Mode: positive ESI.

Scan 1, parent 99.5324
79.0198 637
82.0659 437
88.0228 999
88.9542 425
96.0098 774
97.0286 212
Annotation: Not annotated. Eluted at 0.4 min.

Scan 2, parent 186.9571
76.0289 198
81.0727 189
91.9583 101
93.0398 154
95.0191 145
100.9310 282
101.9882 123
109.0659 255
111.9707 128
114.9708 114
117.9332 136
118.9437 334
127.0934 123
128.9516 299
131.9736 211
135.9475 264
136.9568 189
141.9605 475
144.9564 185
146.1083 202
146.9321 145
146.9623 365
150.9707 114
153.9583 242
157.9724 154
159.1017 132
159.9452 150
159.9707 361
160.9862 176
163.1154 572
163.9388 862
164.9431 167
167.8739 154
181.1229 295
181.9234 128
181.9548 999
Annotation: Reads as inorganic or metal-containing ion. Eluted at 0.5 min.

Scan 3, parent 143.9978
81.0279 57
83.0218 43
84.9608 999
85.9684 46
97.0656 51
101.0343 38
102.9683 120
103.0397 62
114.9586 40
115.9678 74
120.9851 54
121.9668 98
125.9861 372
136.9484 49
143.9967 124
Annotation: Reads as inorganic or metal-containing ion. Eluted at 0.3 min.

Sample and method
Mass spectrometer: maXis 4G
Run type: blank
Data set: Nobel twin study blood plasma
Keywords: blood, serum, twins, NAFLD, Cirrhosis
